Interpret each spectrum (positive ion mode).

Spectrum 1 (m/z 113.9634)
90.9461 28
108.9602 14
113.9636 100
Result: Likely iron adduct ion: FeC2H4NO+. This scan alone may not settle the call. Confidence 0.94. Eluted at 259 s.

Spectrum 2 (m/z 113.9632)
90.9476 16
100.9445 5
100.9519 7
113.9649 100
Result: Reads as inorganic or metal-containing ion. This scan alone may not settle the call. Confidence 0.75. Eluted at 290 s.

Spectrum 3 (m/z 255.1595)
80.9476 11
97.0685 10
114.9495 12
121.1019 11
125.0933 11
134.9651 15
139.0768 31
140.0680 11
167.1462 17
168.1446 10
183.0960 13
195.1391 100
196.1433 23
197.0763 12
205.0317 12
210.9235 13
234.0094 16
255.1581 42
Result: Ion formula probably C14H23O4+. This scan alone may not settle the call. Eluted at 298 s.

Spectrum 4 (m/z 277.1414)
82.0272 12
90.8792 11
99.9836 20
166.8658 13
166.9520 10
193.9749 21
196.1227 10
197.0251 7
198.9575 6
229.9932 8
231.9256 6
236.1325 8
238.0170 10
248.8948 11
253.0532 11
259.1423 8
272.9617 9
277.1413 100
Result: The ion is C14H22NaO4+. Another ion of the same compound would help confirm this. Eluted at 299 s.

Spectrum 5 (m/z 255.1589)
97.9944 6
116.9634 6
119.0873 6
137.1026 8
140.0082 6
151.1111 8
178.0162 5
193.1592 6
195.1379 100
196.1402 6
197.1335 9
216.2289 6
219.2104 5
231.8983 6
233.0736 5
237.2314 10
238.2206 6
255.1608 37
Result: Ion formula probably C14H23O4+. Confidence 0.54. Eluted at 300 s.
Assigned peaks: 151.1111 = C10H15O+ | 193.1592 = C13H21O+ (loss of CH2O3) | 195.1379 = C12H19O2+ (loss of C2H4O2) | 255.1608 = C14H23O4+ (precursor)

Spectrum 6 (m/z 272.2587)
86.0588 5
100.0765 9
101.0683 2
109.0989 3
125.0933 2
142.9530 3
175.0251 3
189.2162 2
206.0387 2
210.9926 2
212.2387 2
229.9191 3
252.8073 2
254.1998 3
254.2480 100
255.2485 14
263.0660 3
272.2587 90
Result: The ion is C16H34NO2+. This scan alone may not settle the call. Confidence 0.96. Eluted at 332 s.
Assigned peaks: 100.0765 = C5H10NO+ | 254.2480 = C16H32NO+ (loss of H2O) | 272.2587 = C16H34NO2+ (precursor)

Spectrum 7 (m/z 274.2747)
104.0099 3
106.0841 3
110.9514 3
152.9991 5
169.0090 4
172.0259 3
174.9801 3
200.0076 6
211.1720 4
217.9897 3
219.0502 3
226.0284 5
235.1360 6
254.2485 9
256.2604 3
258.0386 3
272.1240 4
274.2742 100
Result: Ion formula probably C16H36NO2+. Eluted at 334 s.

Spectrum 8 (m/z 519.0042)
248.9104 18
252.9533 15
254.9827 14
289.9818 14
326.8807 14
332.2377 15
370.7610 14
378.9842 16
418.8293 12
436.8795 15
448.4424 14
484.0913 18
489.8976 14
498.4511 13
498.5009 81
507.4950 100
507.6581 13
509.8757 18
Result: Reads as inorganic or metal-containing ion. Confidence 0.65. Eluted at 338 s.

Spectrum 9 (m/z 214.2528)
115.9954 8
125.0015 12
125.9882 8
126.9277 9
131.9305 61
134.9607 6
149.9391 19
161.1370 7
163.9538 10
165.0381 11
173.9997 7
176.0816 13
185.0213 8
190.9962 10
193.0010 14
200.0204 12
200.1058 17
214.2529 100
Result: Ion formula probably C14H32N+. Eluted at 347 s.

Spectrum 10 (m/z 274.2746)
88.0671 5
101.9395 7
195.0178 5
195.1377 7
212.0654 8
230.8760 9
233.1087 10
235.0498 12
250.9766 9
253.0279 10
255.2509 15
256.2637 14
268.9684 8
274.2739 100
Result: Ion formula probably C16H36NO2+. This scan alone may not settle the call. Eluted at 353 s.

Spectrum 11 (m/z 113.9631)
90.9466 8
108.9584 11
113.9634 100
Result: Reads as inorganic or metal-containing ion. This scan alone may not settle the call. Confidence 0.75. Eluted at 360 s.

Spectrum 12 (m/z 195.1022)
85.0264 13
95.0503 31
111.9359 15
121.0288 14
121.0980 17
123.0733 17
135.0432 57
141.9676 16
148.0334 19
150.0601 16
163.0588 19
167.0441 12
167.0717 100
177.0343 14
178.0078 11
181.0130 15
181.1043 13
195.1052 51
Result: The ion is C11H15O3+. This scan alone may not settle the call. Eluted at 363 s.

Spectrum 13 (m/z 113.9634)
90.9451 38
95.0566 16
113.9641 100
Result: Likely iron adduct ion: FeC2H4NO+. This scan alone may not settle the call. Confidence 0.94. Eluted at 367 s.

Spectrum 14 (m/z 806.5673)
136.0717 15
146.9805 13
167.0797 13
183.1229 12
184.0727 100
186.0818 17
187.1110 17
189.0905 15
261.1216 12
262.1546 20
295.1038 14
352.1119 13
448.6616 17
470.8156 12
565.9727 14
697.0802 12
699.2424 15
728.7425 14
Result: Likely the lipid PC 38:6 (C46H80NO8P, [M+H]+). Eluted at 383 s.

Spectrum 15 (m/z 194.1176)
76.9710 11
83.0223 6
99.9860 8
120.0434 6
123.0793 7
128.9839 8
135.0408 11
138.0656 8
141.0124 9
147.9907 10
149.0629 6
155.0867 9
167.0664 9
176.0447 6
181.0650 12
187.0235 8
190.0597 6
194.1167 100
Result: Ion formula probably C11H16NO2+. Eluted at 394 s.

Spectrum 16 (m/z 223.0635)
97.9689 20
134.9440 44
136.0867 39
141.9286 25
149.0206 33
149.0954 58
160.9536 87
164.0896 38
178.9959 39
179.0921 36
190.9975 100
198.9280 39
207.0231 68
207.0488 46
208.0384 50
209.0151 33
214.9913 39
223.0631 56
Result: Likely calcium adduct ion: CaC10H15O3+. This scan alone may not settle the call. Confidence 0.78. Eluted at 399 s.

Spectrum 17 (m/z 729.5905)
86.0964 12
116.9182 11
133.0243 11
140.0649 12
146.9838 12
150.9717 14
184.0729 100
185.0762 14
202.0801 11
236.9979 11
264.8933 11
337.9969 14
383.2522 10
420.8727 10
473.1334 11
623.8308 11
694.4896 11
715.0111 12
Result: Likely the lipid SM 36:2;O2 (C41H81N2O6P, [M+H]+). Eluted at 413 s.

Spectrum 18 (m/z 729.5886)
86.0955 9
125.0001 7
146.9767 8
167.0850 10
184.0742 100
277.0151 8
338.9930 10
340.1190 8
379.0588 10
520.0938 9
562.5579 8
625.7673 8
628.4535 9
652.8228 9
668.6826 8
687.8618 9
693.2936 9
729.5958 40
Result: Likely the lipid SM 36:2;O2 (C41H81N2O6P, [M+H]+). Confidence 0.79. Eluted at 416 s.
Assigned peaks: 86.0955 = C5H12N+ | 125.0001 = C2H6O4P+ | 167.0850 = C13H11+ | 562.5579 = C37H72NO2+ | 729.5958 = C41H82N2O6P+ (precursor)

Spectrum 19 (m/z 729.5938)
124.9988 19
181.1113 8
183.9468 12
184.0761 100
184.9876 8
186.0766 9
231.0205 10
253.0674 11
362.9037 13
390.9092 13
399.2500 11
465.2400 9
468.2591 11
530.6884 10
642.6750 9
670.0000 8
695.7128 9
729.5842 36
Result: Likely the lipid SM 36:2;O2 (C41H81N2O6P, [M+H]+). This scan alone may not settle the call. Confidence 0.75. Eluted at 420 s.
Assigned peaks: 124.9988 = C4HN2O3+ | 729.5842 = C41H82N2O6P+ (precursor)

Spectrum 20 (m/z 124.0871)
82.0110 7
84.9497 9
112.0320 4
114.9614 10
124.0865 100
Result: Ion formula probably C6H10N3+. Eluted at 422 s.

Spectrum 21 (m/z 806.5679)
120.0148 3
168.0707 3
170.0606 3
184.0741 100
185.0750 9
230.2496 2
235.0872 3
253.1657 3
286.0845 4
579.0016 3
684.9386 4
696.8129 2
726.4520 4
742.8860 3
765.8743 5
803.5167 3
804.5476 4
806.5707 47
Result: Likely the lipid PC 38:6 (C46H80NO8P, [M+H]+). Confidence 0.74. Eluted at 423 s.

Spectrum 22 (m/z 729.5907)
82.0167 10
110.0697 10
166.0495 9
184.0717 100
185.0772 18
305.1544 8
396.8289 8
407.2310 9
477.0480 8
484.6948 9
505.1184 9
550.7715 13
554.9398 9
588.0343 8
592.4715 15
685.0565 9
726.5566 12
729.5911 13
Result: Ion formula probably C41H82N2O6P+. Eluted at 424 s.

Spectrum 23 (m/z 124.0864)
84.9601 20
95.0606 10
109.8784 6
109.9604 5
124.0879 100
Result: The ion is C6H10N3+. This scan alone may not settle the call. Eluted at 424 s.

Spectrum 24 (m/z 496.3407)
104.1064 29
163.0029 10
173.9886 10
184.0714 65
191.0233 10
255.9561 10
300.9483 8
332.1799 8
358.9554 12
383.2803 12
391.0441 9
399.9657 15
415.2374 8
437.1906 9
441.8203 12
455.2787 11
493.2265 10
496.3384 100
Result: The ion is C24H51NO7P+. Eluted at 438 s.

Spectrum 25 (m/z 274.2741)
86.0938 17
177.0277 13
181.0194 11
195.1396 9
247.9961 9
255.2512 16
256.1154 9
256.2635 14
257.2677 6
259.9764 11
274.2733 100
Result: Ion formula probably C16H36NO2+. Eluted at 441 s.

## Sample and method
Species: Homo sapiens
Instrument: maXis 4G
Preparation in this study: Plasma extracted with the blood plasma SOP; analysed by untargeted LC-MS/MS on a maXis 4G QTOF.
Material: blood plasma
Clinical group: liver cirrhosis
Project: Nobel twin study blood plasma
